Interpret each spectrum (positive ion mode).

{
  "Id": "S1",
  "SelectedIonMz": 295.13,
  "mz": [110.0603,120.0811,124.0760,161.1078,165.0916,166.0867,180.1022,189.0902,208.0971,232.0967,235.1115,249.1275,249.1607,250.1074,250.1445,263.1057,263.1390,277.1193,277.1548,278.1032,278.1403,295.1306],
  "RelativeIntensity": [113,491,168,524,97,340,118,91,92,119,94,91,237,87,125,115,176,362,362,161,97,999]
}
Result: By mass alone: 166.0867 C9H12NO2+, 165.0916 C10H13O2+, 161.1078 C10H13N2+, 124.0760 C7H10NO+, 120.0811 C8H10N+, 110.0603 C6H8NO+. Formula: undetermined. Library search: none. Elutes at 185 s.

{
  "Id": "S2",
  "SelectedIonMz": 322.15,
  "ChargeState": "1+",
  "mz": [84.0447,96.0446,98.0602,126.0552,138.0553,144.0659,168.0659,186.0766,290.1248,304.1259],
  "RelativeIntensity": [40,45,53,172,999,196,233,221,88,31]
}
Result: By mass alone: 144.0659 C6H10NO3+, 126.0552 C6H8NO2+, 98.0602 C5H8NO+. Formula: undetermined. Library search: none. Elutes at 122 s.

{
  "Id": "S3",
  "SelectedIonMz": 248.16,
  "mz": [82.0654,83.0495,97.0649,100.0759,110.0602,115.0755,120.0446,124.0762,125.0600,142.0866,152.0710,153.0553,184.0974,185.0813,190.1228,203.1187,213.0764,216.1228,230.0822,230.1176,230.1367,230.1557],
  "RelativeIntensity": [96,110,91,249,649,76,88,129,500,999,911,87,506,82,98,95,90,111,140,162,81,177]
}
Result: By mass alone: 142.0866 C7H12NO2+, 115.0755 C6H11O2+, 100.0759 C5H10NO+, 97.0649 C6H9O+, 83.0495 C5H7O+, 82.0654 C5H8N+. Formula: undetermined. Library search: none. Elutes at 148 s.

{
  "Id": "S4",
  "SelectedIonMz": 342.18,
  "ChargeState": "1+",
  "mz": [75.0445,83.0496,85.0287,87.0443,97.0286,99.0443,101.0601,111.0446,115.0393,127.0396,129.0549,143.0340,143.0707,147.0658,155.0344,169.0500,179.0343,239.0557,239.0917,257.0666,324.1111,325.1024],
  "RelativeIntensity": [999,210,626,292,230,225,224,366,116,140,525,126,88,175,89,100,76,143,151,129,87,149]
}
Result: By mass alone: 147.0658 C6H11O4+, 143.0707 C7H11O3+, 129.0549 C6H9O3+, 127.0396 C6H7O3+, 115.0393 C5H7O3+, 111.0446 C6H7O2+, 101.0601 C5H9O2+, 99.0443 C5H7O2+, 97.0286 C5H5O2+, 87.0443 C4H7O2+, 85.0287 C4H5O2+, 83.0496 C5H7O+, 75.0445 C3H7O2+. Formula: undetermined. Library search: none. Elutes at 76 s.

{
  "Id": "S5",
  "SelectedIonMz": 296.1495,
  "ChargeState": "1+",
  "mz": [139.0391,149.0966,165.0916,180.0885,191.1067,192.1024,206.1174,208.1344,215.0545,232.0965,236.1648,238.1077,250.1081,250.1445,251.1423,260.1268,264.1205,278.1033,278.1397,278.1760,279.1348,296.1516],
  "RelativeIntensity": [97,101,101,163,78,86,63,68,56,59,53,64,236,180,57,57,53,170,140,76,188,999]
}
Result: By mass alone: 165.0916 C10H13O2+, 149.0966 C10H13O+, 139.0391 C7H7O3+. Formula: undetermined. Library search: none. Elutes at 194 s.

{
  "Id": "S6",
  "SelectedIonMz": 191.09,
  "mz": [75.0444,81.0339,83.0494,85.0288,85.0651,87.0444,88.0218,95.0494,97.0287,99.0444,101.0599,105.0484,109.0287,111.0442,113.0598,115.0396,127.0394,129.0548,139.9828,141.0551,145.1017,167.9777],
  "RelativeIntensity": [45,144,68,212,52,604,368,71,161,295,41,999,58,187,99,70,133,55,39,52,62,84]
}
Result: By mass alone: 145.1017 C11H13+, 129.0548 C6H9O3+, 115.0396 C5H7O3+, 113.0598 C6H9O2+, 99.0444 C5H7O2+, 87.0444 C4H7O2+, 85.0651 C5H9O+, 85.0288 C4H5O2+, 83.0494 C5H7O+. Formula: undetermined. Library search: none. Elutes at 104 s.

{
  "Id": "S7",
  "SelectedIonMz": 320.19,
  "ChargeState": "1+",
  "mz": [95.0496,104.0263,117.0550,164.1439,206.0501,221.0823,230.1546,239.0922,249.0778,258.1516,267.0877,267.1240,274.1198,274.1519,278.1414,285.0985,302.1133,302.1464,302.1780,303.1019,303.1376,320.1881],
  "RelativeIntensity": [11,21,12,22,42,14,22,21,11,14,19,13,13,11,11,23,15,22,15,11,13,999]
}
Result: By mass alone: 164.1439 C11H18N+, 117.0550 C5H9O3+, 95.0496 C6H7O+. Formula: undetermined. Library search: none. Elutes at 140 s.

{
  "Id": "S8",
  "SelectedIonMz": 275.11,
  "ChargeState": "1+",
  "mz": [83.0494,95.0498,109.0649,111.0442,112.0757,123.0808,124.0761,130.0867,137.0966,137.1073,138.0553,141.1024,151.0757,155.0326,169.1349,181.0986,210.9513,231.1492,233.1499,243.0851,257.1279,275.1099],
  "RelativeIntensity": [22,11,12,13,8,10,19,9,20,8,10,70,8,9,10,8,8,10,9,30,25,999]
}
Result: By mass alone: 151.0757 C9H11O2+, 141.1024 C7H13N2O+, 138.0553 C7H8NO2+, 137.1073 C8H13N2+, 137.0966 C9H13O+, 130.0867 C6H12NO2+, 124.0761 C7H10NO+, 123.0808 C8H11O+, 112.0757 C6H10NO+, 111.0442 C6H7O2+, 109.0649 C7H9O+, 95.0498 C6H7O+, 83.0494 C5H7O+. Formula: undetermined. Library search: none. Elutes at 83 s.

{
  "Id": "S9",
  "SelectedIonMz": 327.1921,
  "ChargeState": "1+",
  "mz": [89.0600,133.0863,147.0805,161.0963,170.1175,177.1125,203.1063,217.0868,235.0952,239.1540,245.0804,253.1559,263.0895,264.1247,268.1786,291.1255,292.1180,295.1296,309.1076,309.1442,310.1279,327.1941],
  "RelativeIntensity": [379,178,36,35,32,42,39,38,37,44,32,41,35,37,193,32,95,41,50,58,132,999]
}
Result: By mass alone: 133.0863 C6H13O3+, 89.0600 C4H9O2+. Formula: undetermined. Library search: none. Elutes at 192 s.

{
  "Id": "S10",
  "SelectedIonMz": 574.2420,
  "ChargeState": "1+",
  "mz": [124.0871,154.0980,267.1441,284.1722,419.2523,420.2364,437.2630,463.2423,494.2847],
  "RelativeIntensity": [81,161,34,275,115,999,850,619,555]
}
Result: By mass alone: 154.0980 C7H12N3O+, 124.0871 C6H10N3+. Formula: undetermined. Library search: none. Elutes at 164 s.

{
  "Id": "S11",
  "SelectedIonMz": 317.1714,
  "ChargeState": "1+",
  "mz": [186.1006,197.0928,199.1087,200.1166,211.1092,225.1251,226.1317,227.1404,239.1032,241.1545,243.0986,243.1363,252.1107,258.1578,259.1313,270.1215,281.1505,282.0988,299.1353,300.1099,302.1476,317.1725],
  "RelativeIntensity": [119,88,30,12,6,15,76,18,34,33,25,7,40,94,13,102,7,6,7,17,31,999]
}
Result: Formula: undetermined. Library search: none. Elutes at 100 s.

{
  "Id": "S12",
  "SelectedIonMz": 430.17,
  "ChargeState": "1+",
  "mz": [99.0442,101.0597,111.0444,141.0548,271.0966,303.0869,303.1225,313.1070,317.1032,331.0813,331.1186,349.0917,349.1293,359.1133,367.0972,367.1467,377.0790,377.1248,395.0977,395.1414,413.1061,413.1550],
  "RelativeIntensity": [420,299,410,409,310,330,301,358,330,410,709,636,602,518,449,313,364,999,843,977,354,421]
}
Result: By mass alone: 141.0548 C7H9O3+, 111.0444 C6H7O2+, 101.0597 C5H9O2+, 99.0442 C5H7O2+. Formula: undetermined. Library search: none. Elutes at 177 s.

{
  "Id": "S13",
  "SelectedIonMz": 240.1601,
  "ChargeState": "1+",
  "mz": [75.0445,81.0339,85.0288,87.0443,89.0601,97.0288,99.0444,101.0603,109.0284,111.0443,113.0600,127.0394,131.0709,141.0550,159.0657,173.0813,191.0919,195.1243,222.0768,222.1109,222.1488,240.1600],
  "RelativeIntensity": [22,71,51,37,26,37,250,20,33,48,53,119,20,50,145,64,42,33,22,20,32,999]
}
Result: By mass alone: 141.0550 C7H9O3+, 131.0709 C6H11O3+, 127.0394 C6H7O3+, 113.0600 C6H9O2+, 111.0443 C6H7O2+, 109.0284 C6H5O2+, 101.0603 C5H9O2+, 99.0444 C5H7O2+, 97.0288 C5H5O2+, 89.0601 C4H9O2+, 87.0443 C4H7O2+, 85.0288 C4H5O2+, 81.0339 C5H5O+, 75.0445 C3H7O2+. Formula: undetermined. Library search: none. Elutes at 84 s.

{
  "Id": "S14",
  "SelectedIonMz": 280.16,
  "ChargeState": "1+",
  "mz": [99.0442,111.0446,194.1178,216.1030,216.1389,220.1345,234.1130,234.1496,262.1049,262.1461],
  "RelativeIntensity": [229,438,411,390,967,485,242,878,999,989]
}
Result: Formula: undetermined. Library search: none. Elutes at 82 s.

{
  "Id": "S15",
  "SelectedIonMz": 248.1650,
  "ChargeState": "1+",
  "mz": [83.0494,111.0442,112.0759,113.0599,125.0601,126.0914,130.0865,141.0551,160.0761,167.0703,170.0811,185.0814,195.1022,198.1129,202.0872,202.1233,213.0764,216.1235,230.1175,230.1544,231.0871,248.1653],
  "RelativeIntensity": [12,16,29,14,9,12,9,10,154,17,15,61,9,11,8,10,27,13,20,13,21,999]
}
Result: By mass alone: 130.0865 C6H12NO2+, 126.0914 C7H12NO+, 125.0601 C7H9O2+, 113.0599 C6H9O2+, 112.0759 C6H10NO+, 111.0442 C6H7O2+, 83.0494 C5H7O+. Formula: undetermined. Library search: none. Elutes at 136 s.

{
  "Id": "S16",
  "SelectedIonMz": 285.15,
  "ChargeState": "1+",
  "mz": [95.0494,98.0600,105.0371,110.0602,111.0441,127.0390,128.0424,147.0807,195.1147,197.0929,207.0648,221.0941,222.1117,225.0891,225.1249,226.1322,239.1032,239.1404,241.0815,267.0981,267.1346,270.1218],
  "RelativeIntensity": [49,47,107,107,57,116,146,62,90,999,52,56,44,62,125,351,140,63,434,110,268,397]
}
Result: By mass alone: 127.0390 C6H7O3+, 111.0441 C6H7O2+. Formula: undetermined. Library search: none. Elutes at 80 s.

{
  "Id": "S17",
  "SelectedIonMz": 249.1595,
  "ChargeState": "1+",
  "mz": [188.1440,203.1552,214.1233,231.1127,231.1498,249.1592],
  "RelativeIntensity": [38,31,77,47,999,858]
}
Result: Formula: undetermined. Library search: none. Elutes at 147 s.

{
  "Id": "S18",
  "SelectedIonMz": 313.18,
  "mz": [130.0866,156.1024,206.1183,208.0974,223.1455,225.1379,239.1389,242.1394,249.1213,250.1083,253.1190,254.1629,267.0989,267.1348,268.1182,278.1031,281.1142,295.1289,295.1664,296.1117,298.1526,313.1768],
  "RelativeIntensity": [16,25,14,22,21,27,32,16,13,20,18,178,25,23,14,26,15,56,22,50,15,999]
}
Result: Formula: undetermined. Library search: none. Elutes at 142 s.

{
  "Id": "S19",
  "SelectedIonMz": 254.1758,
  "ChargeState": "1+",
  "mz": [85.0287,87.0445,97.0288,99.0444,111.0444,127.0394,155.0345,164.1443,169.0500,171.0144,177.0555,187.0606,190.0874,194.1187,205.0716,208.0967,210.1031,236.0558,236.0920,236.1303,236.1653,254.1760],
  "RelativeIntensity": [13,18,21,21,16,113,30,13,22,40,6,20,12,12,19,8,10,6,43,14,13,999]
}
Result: By mass alone: 127.0394 C6H7O3+, 111.0444 C6H7O2+, 99.0444 C5H7O2+, 97.0288 C5H5O2+, 87.0445 C4H7O2+, 85.0287 C4H5O2+. Formula: undetermined. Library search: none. Elutes at 85 s.

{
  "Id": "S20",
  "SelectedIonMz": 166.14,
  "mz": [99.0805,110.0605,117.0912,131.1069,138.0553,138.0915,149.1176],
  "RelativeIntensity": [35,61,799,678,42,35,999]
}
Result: Formula: undetermined. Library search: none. Elutes at 189 s.

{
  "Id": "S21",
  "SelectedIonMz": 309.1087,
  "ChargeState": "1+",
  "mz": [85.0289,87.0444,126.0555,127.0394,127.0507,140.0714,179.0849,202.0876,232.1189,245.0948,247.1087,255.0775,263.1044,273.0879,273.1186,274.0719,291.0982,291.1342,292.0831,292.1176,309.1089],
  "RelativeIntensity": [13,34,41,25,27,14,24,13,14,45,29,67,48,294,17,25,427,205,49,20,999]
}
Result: By mass alone: 127.0507 C5H7N2O2+, 127.0394 C6H7O3+, 126.0555 C6H8NO2+, 87.0444 C4H7O2+. Formula: undetermined. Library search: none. Elutes at 86 s.

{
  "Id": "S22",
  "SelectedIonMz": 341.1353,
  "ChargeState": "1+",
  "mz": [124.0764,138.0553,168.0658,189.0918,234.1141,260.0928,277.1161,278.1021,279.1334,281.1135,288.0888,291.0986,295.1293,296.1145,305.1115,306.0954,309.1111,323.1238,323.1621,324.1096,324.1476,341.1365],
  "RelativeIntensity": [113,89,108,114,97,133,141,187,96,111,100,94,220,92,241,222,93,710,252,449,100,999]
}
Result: By mass alone: 168.0658 C8H10NO3+, 138.0553 C7H8NO2+, 124.0764 C7H10NO+. Formula: undetermined. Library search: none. Elutes at 135 s.

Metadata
Source given for the study: environmental samples
Acquired on: Q Exactive
Study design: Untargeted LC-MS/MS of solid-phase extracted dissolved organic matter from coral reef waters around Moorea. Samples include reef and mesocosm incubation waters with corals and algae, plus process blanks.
Extract: solid-phase extraction (PPL)
Material: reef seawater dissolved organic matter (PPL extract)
Setting: coral reef, Moorea
Title: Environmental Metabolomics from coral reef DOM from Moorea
